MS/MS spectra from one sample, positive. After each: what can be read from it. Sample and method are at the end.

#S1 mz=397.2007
w (below 5%): 101.0246 [C4H5O3+], 129.0547 [C6H9O3+], 133.1010 [C10H13+], 145.1019 [C11H13+], 157.1017 [C12H13+], 171.1159, 217.1225 [C14H17O2+ (C10H12O3 lost)], 366.2643
m (5-20%): 107.0863 [C8H11+], 133.0653 [C9H9O+], 149.0960 [C10H13O+], 199.1128 [C14H15O+ (C10H14O4 lost)]
s (20-50%): 119.0863 [C9H11+], 135.0813 [C9H11O+], 207.1022 [C12H15O3+ (C12H14O2 lost)], 263.1286 [C15H19O4+ (C9H10O lost)], 274.2746
vs (above 50% of base peak): 397.2022 [C24H29O5+ (precursor)]
Result: Best ion formula, uncertain: C24H29O5+. Retention time: 70 s.
Chance of each structure for C24H30O6 [M+H-H2O]+: Dimethyldibenzylidene sorbitol, Cc1ccc(C2OC3COC(c4ccc(C)c(C)c4)OC3C(C(O)CO)O2)cc1C, p=10%; Cc1cc(C)cc(C2OC3COC(c4cc(C)cc(C)c4)OC3C(C(O)CO)O2)c1, p=3%; none of these, p=87%

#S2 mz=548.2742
m (5-20%): 505.2351 [C25H39NaO7P+ (C2H5N lost)], 508.2849
s (20-50%): 548.2761 [C27H44NNaO7P+ (precursor)]
vs (above 50% of base peak): 385.2756 [C25H37O3+ (C2H7NNaO4P lost)], 526.2930
Result: Tentatively the lipid LPE 22:6 (C27H44NO7P, [M+Na]+). Another ion of the same compound would help confirm this. Retention time: 78 s.

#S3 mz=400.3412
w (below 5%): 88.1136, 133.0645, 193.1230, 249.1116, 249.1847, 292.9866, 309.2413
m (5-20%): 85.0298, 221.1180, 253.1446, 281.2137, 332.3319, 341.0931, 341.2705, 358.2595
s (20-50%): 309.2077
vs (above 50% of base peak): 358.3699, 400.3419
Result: The ion is C23H46NO4+. Retention time: 82 s.

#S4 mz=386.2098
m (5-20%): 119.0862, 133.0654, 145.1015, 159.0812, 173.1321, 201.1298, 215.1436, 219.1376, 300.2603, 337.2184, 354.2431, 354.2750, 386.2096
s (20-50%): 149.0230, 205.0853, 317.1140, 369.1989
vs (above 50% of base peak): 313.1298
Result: Small ions: 145.1015 C11H13+, 119.0862 C9H11+. Retention time: 68 s.

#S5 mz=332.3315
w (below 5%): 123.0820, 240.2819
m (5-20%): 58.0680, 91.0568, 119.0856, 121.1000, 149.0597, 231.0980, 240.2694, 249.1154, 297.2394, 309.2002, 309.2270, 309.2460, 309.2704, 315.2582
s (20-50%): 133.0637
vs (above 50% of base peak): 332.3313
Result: Best ion formula, uncertain: C23H42N+. Retention time: 82 s.

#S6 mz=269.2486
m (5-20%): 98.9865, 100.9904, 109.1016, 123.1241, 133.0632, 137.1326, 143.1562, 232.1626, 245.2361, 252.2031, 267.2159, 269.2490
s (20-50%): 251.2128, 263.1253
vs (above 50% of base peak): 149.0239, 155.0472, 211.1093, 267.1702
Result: Small ions: 137.1326 C10H17+, 109.1016 C8H13+. Retention time: 67 s.

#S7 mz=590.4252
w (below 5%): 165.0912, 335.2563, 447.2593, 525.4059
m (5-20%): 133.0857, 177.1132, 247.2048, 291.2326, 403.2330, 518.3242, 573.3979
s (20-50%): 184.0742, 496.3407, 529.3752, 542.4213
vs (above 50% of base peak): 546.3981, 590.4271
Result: C31H60NO9+; most likely C31H56O9 as [M+NH4]+. No structure assigned. Retention time: 83 s.

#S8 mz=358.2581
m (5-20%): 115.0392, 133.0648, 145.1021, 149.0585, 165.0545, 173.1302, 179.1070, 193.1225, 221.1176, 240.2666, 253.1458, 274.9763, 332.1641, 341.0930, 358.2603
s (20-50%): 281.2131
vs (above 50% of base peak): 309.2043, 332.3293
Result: Small ions: 145.1021 C11H13+, 115.0392 C5H7O3+. Retention time: 82 s.

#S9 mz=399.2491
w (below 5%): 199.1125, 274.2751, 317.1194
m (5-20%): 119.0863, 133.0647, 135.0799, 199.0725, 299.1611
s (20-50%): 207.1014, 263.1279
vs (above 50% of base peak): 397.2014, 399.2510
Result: Best ion formula, uncertain: C18H40O7P+. This scan alone may not settle the call. Retention time: 70 s.

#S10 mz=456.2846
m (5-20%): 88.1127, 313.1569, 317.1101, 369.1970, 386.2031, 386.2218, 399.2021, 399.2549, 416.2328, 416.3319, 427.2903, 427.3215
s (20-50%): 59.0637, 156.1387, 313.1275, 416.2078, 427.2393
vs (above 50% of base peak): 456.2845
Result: Small ions: 88.1127 C5H14N+. Retention time: 68 s.

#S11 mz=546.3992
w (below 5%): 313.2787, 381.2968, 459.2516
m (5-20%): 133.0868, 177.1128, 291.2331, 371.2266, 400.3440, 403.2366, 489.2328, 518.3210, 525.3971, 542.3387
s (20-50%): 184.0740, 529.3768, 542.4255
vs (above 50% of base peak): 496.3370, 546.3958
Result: Neutral losses: NH3 to 529.3768, C6H10O4 to 400.3440. Small ions: 133.0868 C6H13O3+. Retention time: 83 s.

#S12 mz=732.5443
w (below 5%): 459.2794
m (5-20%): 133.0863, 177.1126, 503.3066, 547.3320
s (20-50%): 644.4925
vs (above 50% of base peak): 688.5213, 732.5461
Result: Best ion formula, uncertain: C36H78NO13+. This scan alone may not settle the call. Retention time: 84 s.

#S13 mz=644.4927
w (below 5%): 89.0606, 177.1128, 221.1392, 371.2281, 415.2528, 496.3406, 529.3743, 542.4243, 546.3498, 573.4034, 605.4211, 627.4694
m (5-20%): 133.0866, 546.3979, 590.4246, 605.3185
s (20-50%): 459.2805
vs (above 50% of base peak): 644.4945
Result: C32H70NO11+; most likely C32H66O11 as [M+NH4]+. No structure assigned. Retention time: 83 s.

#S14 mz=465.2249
m (5-20%): 159.0233, 215.0840, 283.1772, 405.1685 [C23H26NaO5+ (C3H8O lost)], 454.3737
s (20-50%): 454.1707, 465.2223 [C26H34NaO6+ (precursor)]
vs (above 50% of base peak): 371.1986 [C24H28NaO2+ (C2H6O4 lost)]
Result: Best ion formula, uncertain: C26H34NaO6+. Another ion of the same compound would help confirm this. Retention time: 77 s.

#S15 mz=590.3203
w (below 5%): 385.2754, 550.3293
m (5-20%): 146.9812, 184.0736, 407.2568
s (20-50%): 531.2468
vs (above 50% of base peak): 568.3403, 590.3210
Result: Best ion formula, uncertain: C30H50NNaO7P+. Retention time: 73 s.

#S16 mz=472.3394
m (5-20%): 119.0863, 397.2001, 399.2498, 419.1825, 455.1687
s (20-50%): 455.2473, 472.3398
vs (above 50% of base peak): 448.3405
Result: Best ion formula, uncertain: C22H51NO7P+. May be an in-source fragment. Retention time: 70 s.

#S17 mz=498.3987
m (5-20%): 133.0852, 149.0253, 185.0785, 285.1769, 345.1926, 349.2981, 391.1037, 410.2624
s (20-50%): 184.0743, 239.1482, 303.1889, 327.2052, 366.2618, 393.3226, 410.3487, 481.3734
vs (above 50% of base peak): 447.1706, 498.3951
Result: Neutral losses: NH3 to 481.3734. Retention time: 85 s.

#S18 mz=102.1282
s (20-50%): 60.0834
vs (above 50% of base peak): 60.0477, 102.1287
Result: Best ion formula, uncertain: C6H16N+. Some main peaks are unassigned, so the spectrum may be mixed. Retention time: 74 s.

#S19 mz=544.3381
m (5-20%): 448.3374, 455.2517, 472.3428, 484.3830
s (20-50%): 520.3398
vs (above 50% of base peak): 184.0738 [C5H15NO4P+], 544.3403 [C28H51NO7P+ (precursor)]
Result: C28H51NO7P+; most likely C28H50NO7P as [M+H]+. No structure assigned. Class: Glycerophospholipids. Retention time: 71 s.

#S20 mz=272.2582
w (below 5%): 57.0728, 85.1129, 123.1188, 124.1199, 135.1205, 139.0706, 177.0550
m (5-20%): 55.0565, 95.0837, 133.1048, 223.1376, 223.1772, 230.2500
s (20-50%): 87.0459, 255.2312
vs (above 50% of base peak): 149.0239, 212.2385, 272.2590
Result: C16H34NO2+; most likely C16H33NO2 as [M+H]+. No structure assigned. Retention time: 69 s.

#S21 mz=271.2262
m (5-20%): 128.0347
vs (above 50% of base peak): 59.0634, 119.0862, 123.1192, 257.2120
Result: No annotation. Retention time: 77 s.

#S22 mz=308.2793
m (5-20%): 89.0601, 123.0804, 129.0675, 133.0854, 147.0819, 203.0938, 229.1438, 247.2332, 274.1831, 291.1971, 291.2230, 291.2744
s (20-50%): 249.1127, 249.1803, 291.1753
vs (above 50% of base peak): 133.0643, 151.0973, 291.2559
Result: Best ion formula, uncertain: C16H38NO4+. Retention time: 75 s.

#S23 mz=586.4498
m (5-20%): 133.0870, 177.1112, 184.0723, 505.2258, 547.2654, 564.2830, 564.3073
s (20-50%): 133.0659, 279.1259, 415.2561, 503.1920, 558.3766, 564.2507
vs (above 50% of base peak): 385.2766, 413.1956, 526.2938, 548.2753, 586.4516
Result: Best ion formula, uncertain: C29H64NO10+. This scan alone may not settle the call. Some main peaks are unassigned, so the spectrum may be mixed. Retention time: 78 s.

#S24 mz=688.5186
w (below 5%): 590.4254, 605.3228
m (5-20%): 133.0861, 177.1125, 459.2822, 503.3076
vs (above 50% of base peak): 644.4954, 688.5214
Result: Best ion formula, uncertain: C34H74NO12+. This scan alone may not settle the call. Retention time: 84 s.

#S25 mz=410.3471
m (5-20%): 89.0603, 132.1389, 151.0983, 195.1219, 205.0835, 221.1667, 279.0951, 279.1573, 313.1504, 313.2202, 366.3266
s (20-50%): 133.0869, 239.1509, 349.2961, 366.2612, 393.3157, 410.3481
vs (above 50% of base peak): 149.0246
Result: Best ion formula, uncertain: C21H48NO6+. Retention time: 85 s.

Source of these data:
Sample origin: Mus musculus
Sample: time: 1 year old; genotype: ABCA1/ABCG1 double knockout, macrophage specific (LysM Cre); sex: female; material: retinal tissue; method: QTOF positive mode
Study: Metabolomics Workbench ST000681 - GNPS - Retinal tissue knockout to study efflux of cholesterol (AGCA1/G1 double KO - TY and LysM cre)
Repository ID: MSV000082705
